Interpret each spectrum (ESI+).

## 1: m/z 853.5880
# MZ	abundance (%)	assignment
133.0873	1	C6H13O3+
365.1365	1
511.2512	1
853.5870	100	C42H86NaO15+ (precursor)
What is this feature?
Ion formula C42H86NaO15+; adduct and structure open. This ion alone may not settle the call. Elutes at 410 s.

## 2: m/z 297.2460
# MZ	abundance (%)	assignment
67.0558	13	C5H7+
79.0560	13	C6H7+
81.0715	32	C6H9+
83.0510	14	C5H7O+
83.0876	16	C6H11+
93.0707	37	C7H9+
95.0869	48	C7H11+
97.0662	19	C6H9O+
107.0865	41	C8H11+
109.1027	32	C8H13+
121.1026	29	C9H13+
131.0868	13	C10H11+
135.1185	46	C10H15+
153.1291	100	C10H17O+
169.1238	19	C10H17O2+
169.1607	18	C11H21O+
183.1401	89	C11H19O2+
251.2382	18	C17H31O+
Annotation?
Ion formula C18H33O3+; adduct and structure open. Elutes at 426 s.

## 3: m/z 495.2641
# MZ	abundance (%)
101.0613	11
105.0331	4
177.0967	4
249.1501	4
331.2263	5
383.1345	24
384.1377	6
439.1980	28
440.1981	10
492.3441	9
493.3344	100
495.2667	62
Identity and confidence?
Ion formula probably C30H40O4P+. This scan alone may not settle the call. Much of the strong signal is not assigned to this ion. Elutes at 479 s.

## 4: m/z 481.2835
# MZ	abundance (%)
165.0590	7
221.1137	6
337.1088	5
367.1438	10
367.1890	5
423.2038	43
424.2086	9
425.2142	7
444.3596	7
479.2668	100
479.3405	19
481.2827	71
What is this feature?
Ion C32H37N2O2+, likely [M+H]+ of C32H36N2O2; structure open. Elutes at 495 s.

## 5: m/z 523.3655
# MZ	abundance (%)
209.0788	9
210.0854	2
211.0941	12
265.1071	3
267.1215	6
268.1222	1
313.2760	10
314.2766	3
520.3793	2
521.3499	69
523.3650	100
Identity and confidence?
Ion formula probably C28H52NaO7+. Elutes at 513 s.

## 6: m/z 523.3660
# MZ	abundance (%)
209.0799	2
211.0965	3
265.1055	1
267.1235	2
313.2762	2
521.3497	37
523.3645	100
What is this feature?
Ion formula probably C28H52NaO7+. This scan alone may not settle the call. Elutes at 514 s.

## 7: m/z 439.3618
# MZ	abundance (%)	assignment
107.0872	4	C8H11+
121.1028	8	C9H13+
135.1170	7	C10H15+
149.0980	12	C10H13O+
149.1334	7	C11H17+
159.1205	5
161.1321	4	C12H17+
163.1136	4	C11H15O+
173.1348	4	C13H17+
187.1527	7
191.1806	8	C14H23+
233.1565	7	C15H21O2+
233.1930	4	C16H25O+
287.2408	12	C20H31O+
301.2232	8
311.2420	4
437.3445	4
439.3618	100	C30H47O2+ (precursor)
What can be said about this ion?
Ion formula probably C30H47O2+. This scan alone may not settle the call. Elutes at 545 s.

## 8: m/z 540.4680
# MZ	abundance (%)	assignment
82.0678	10
93.0709	11	C7H9+
110.0976	12	C7H12N+
126.0921	19	C7H12NO+
138.0927	68	C8H12NO+
139.0767	12	C8H11O2+
156.1032	92	C8H14NO2+
157.1037	7
174.1130	23	C8H16NO3+
184.8915	7
261.1138	11
365.1451	7
504.4376	7	C32H58NO3+
522.4545	27	C32H60NO4+
523.4592	24
538.3801	19
538.8855	16
540.4657	100	C32H62NO5+ (precursor)
Annotation?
Probably Cer 32:2;O4, C32H61NO5, as [M+H]+. This scan alone may not settle the call. Elutes at 562 s.

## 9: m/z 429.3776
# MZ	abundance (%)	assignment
95.0869	9	C7H11+
107.0865	7	C8H11+
109.1017	10	C8H13+
121.1029	7	C9H13+
133.1048	6
135.1176	7	C10H15+
147.1176	7	C11H15+
157.1025	9	C12H13+
159.1178	8	C12H15+
163.1143	6
175.1131	21	C12H15O+
201.1670	5
215.1458	5	C15H19O+
393.3568	11	C29H45+
394.3590	9
411.3655	26	C29H47O+
412.3676	9
429.3762	100	C29H49O2+ (precursor)
Which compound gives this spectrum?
Ion formula probably C29H49O2+. Elutes at 563 s.

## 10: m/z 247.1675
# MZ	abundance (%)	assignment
80.9513	2
83.0617	7	C4H7N2+
107.0622	10	C6H7N2+
124.0873	100	C6H10N3+
125.0904	9
145.9656	3
148.0875	26	C8H10N3+
149.0896	2
165.1141	11	C8H13N4+
What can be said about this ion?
Ion formula probably C12H19N6+. Elutes at 710 s.

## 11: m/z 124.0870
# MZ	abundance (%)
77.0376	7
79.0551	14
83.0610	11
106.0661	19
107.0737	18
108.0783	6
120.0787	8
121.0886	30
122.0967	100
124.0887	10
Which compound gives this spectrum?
Ion formula probably C6H10N3+. Possibly formed in the source. Much of the strong signal is not assigned to this ion. Elutes at 724 s.

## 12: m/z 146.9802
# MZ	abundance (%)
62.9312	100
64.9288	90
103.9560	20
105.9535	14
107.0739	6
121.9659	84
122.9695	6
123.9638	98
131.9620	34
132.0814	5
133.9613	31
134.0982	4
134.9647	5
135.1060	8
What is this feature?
Reads as inorganic or metal-containing ion. Elutes at 726 s.

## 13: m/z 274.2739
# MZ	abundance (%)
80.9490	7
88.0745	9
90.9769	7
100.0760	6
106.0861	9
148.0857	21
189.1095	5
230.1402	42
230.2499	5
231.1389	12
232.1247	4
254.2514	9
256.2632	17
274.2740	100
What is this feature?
Ion formula probably C16H36NO2+. This scan alone may not settle the call. Elutes at 727 s.

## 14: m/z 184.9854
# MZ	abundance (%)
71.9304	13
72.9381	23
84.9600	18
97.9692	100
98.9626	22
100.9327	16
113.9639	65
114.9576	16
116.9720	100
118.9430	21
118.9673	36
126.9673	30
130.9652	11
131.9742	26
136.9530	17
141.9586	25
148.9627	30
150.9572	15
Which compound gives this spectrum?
Reads as inorganic or metal-containing ion. Elutes at 735 s.

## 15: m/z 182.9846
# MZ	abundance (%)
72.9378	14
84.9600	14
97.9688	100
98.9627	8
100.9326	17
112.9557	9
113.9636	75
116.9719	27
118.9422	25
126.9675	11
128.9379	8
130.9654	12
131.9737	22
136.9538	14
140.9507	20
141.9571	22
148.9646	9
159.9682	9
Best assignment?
Reads as inorganic or metal-containing ion. Elutes at 738 s.

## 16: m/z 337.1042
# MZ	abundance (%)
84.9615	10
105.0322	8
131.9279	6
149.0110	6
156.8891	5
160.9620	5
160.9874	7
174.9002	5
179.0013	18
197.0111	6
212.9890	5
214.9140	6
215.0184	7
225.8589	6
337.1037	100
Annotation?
Ion formula C18H18NaO5+; adduct and structure open. This ion alone may not settle the call. Elutes at 742 s.

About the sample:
Mass spectrometer: maXis
Sample: material: swab; dose: low
Title: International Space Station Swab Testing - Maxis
